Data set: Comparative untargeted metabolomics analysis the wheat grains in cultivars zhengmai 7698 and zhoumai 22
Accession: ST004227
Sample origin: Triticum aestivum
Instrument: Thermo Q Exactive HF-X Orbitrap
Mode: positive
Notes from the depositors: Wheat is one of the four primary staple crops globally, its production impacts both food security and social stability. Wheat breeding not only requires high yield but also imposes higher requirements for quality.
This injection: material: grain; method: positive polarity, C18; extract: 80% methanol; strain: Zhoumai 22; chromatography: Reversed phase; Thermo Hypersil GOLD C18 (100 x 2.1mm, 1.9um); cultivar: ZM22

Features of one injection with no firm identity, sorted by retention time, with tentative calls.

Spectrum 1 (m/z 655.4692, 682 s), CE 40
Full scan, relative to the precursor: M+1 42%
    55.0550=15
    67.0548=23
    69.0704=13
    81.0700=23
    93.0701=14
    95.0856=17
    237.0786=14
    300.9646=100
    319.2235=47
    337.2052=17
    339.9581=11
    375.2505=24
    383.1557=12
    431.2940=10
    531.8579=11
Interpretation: Tentative composition C39H68KO5+. Another ion of the same compound would help confirm this.

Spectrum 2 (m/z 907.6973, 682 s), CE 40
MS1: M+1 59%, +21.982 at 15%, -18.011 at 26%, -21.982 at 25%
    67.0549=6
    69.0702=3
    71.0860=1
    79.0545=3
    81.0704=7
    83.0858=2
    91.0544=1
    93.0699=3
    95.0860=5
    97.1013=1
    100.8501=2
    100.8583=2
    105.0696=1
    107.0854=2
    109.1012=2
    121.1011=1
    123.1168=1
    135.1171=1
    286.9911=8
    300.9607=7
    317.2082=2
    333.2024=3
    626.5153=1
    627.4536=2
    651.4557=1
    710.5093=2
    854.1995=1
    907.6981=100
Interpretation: Tentative composition C55H96NaO8+. This scan alone may not settle the call. (p = 0.88).
Fragment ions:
907.6981 precursor
710.5093 C42H71NaO7+•
317.2082 C18H30NaO3+
135.1171 C10H15+
123.1168 C9H15+
121.1011 C9H13+
109.1012 C8H13+
107.0854 C8H11+
105.0696 C8H9+
97.1013 C7H13+
95.0860 C7H11+
93.0699 C7H9+
91.0544 C7H7+
83.0858 C6H11+
81.0704 C6H9+
79.0545 C6H7+
71.0860 C5H11+
69.0702 C5H9+
67.0549 C5H7+

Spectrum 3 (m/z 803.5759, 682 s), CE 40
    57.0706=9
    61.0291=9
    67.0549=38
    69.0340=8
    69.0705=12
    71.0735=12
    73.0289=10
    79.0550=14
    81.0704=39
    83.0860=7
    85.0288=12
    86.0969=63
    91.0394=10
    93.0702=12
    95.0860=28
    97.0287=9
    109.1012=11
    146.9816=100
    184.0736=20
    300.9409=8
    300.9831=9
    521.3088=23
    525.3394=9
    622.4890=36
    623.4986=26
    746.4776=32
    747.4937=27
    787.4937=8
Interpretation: Low-mass fragments fit 109.1012 C8H13+, 97.0287 C5H5O2+, 95.0860 C7H11+, 93.0702 C7H9+, 91.0394 C3H7O3+, 86.0969 C5H12N+, 85.0288 C4H5O2+, 83.0860 C6H11+, 81.0704 C6H9+, 79.0550 C6H7+, 73.0289 C3H5O2+, 69.0705 C5H9+, 69.0340 C4H5O+, 67.0549 C5H7+, 61.0291 C2H5O2+, 57.0706 C4H9+.

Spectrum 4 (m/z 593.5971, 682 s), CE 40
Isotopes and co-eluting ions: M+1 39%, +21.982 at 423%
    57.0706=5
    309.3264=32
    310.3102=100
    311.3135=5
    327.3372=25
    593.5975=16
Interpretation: [M+H]+ of C38H76N2O2; probably CCCCCCCCCCCCCCCCCC(=O)NCCNC(=O)CCCCCCCCCCCCCCCCC or a near isomer. Class: Fatty Acyls. (p = 0.75).
Ranked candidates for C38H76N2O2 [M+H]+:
CCCCCCCCCCCCCCCCCC(=O)NCCNC(=O)CCCCCCCCCCCCCCCCC: 75%
something else: 25%
Fragment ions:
593.5975 precursor
327.3372 C20H43N2O+
310.3102 C20H40NO+
309.3264 C20H41N2+
57.0706 C4H9+

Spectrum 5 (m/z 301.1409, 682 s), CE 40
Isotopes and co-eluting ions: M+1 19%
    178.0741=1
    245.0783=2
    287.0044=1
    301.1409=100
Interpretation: Tentative composition C16H22NaO4+. Possibly formed in the source. (p = 0.54).
Fragment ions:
301.1409 precursor
245.0783 C12H14NaO4+

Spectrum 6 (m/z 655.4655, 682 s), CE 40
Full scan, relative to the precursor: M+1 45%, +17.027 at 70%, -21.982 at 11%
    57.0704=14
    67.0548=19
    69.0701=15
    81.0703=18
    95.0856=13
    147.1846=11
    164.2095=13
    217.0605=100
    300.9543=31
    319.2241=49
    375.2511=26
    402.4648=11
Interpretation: Low-mass fragments fit 95.0856 C7H11+, 81.0703 C6H9+, 69.0701 C5H9+, 67.0548 C5H7+, 57.0704 C4H9+.

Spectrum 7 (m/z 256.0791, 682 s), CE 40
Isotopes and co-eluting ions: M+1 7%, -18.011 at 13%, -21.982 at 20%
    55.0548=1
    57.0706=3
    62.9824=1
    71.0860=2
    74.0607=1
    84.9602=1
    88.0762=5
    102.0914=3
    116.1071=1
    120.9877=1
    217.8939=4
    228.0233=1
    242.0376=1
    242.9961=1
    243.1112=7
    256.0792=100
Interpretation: Low-mass fragments fit 88.0762 C4H10NO+, 74.0607 C3H8NO+, 71.0860 C5H11+, 57.0706 C4H9+, 55.0548 C4H7+.

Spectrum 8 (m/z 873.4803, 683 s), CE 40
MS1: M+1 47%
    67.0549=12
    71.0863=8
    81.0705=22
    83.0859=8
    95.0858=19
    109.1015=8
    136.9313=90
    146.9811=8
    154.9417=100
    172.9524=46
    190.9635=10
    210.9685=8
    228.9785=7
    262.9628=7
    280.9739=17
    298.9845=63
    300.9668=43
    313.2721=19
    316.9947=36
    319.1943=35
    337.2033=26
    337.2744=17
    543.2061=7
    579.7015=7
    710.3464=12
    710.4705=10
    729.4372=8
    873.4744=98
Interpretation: Low-mass fragments fit 109.1015 C8H13+, 95.0858 C7H11+, 83.0859 C6H11+, 81.0705 C6H9+, 71.0863 C5H11+, 67.0549 C5H7+.

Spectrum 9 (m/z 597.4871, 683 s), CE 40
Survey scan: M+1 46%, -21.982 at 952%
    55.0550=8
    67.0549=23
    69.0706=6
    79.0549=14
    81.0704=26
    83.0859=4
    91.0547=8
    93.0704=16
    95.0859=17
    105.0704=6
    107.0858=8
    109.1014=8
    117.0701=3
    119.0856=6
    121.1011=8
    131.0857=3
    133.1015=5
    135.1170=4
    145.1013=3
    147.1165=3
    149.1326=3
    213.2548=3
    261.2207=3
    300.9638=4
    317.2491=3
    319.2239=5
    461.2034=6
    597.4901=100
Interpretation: Tentative composition C39H65O4+.
Fragment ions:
597.4901 precursor
317.2491 C21H33O2+
149.1326 C11H17+
147.1165 C11H15+
145.1013 C11H13+
135.1170 C10H15+
133.1015 C10H13+
131.0857 C10H11+
121.1011 C9H13+
119.0856 C9H11+
117.0701 C9H9+
109.1014 C8H13+
107.0858 C8H11+
105.0704 C8H9+
95.0859 C7H11+
93.0704 C7H9+
91.0547 C7H7+
83.0859 C6H11+
81.0704 C6H9+
79.0549 C6H7+
69.0706 C5H9+
67.0549 C5H7+
55.0550 C4H7+

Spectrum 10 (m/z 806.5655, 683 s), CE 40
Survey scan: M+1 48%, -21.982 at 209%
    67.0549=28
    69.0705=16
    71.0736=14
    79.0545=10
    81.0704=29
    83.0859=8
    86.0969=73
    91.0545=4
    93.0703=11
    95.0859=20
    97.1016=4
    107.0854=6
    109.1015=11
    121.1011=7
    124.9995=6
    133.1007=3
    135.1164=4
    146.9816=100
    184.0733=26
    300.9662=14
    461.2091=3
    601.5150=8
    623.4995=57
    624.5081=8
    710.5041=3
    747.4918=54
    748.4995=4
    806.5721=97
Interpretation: C44H82NNaO8P+; most likely C44H82NO8P as [M+Na]+. No structure assigned. Class: Glycerophospholipids. (p = 0.82).
Fragment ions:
806.5721 precursor
624.5081 C35H72NNaO4P+
146.9816 C2H5NaO4P+
135.1164 C10H15+
121.1011 C9H13+
109.1015 C8H13+
107.0854 C8H11+
97.1016 C7H13+
95.0859 C7H11+
93.0703 C7H9+
86.0969 C5H12N+
83.0859 C6H11+
81.0704 C6H9+
79.0545 C6H7+
69.0705 C5H9+
67.0549 C5H7+

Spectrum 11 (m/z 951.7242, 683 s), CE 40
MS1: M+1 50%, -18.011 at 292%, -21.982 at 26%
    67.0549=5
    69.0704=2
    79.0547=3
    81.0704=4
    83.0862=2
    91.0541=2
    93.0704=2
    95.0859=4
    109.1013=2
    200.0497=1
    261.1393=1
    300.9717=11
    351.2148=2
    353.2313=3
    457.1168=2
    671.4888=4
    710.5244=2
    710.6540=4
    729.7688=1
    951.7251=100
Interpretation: Tentative composition C57H100NaO9+. (p = 0.87).
Fragment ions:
951.7251 precursor
353.2313 C18H34NaO5+
351.2148 C18H32NaO5+
109.1013 C8H13+
95.0859 C7H11+
93.0704 C7H9+
91.0541 C7H7+
83.0862 C6H11+
81.0704 C6H9+
79.0547 C6H7+
69.0704 C5H9+
67.0549 C5H7+

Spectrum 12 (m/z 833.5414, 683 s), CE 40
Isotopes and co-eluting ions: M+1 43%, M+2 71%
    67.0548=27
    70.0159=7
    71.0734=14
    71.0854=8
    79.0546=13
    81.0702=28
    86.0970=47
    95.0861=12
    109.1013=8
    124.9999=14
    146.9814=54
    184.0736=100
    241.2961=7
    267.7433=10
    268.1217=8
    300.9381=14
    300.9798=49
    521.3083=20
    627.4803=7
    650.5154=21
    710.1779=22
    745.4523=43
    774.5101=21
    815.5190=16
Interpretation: Low-mass fragments fit 109.1013 C8H13+, 95.0861 C7H11+, 86.0970 C5H12N+, 81.0702 C6H9+, 79.0546 C6H7+, 71.0854 C5H11+, 67.0548 C5H7+.

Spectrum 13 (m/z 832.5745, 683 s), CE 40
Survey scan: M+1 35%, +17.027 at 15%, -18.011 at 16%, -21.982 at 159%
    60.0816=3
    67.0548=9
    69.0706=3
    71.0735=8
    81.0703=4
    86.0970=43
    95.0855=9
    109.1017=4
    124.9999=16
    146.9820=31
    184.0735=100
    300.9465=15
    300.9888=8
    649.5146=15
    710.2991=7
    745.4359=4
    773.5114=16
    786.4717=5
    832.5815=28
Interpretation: Tentative composition C44H83NO11P+. Class: Glycerophospholipids. This scan alone may not settle the call. (p = 0.71).
Fragment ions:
832.5815 precursor
184.0735 C5H15NO4P+
124.9999 C2H6O4P+
95.0855 C7H11+
86.0970 C5H12N+
81.0703 C6H9+
67.0548 C5H7+

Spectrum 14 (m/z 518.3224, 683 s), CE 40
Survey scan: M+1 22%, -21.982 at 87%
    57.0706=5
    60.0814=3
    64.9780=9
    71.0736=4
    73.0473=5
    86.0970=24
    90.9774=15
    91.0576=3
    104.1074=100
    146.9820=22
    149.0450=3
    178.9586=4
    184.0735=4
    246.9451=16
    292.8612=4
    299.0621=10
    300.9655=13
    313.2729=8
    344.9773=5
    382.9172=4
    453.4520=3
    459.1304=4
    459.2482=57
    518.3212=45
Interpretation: Tentatively the lipid LPC 16:0 (C24H50NO7P, [M+Na]+). (p = 0.70).
Fragment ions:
518.3212 precursor
459.2482 C21H41NaO7P+
146.9820 C2H5NaO4P+
104.1074 C5H14NO+
86.0970 C5H12N+
57.0706 C4H9+

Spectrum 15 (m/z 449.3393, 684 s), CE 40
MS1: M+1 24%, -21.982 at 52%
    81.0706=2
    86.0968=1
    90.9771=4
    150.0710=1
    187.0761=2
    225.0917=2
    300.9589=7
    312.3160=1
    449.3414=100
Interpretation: Low-mass fragments fit 86.0968 C5H12N+, 81.0706 C6H9+. Commonly read as 86.0968 (leucine or isoleucine immonium), though other structures fit.

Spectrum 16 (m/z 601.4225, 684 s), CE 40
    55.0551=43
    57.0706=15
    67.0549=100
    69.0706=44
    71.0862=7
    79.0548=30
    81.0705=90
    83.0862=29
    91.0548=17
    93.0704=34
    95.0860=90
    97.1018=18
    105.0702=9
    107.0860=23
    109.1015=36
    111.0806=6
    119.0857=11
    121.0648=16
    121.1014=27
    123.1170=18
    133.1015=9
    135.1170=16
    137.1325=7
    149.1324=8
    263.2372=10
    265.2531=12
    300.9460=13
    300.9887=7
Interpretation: Formula candidates: C33H62O7P+ 0.60; C35H57N2O6+ 0.12; C40H57O4+ 0.12. If right, neutral C33H61O7P, [M+H]+. Assuming C33H62O7P+: assigned ions: 265.2531 C18H33O+, 263.2372 C18H31O+, 149.1324 C11H17+, 137.1325 C10H17+, 135.1170 C10H15+, 133.1015 C10H13+, 123.1170 C9H15+, 121.1014 C9H13+, 121.0648 C8H9O+, 119.0857 C9H11+, 111.0806 C7H11O+, 109.1015 C8H13+, 107.0860 C8H11+, 105.0702 C8H9+, 97.1018 C7H13+, 95.0860 C7H11+, 93.0704 C7H9+, 91.0548 C7H7+, 83.0862 C6H11+, 81.0705 C6H9+, 79.0548 C6H7+, 71.0862 C5H11+, 69.0706 C5H9+, 67.0549 C5H7+, 57.0706 C4H9+, 55.0551 C4H7+. The spectrum may be mixed.

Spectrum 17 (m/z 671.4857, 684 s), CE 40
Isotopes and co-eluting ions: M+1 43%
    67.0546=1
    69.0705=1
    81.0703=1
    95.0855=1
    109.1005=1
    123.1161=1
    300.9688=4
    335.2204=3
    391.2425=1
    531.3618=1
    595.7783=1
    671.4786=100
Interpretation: Low-mass fragments fit 95.0855 C7H11+, 81.0703 C6H9+, 69.0705 C5H9+, 67.0546 C5H7+.

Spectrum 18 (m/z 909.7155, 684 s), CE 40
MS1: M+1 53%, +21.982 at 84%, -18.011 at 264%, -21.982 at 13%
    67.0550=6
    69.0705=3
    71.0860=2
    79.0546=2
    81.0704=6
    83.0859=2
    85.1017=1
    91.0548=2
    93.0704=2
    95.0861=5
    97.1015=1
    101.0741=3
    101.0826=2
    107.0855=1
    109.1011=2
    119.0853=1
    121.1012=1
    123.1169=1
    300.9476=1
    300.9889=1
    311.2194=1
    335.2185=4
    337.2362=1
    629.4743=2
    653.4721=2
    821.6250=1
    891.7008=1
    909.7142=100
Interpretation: Tentative composition C55H98NaO8+.
Fragment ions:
909.7142 precursor
629.4743 C37H66NaO6+
337.2362 C18H34NaO4+
311.2194 C16H32NaO4+
123.1169 C9H15+
121.1012 C9H13+
119.0853 C9H11+
109.1011 C8H13+
107.0855 C8H11+
97.1015 C7H13+
95.0861 C7H11+
93.0704 C7H9+
91.0548 C7H7+
85.1017 C6H13+
83.0859 C6H11+
81.0704 C6H9+
79.0546 C6H7+
71.0860 C5H11+
69.0705 C5H9+
67.0550 C5H7+

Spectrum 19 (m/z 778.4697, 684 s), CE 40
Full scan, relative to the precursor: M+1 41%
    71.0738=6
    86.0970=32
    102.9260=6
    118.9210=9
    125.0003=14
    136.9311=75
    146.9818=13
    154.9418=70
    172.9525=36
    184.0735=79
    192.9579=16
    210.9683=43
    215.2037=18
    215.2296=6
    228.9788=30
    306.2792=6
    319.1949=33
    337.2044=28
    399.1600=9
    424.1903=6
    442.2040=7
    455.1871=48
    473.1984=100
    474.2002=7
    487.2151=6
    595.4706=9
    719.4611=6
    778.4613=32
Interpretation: Low-mass fragments fit 86.0970 C5H12N+.
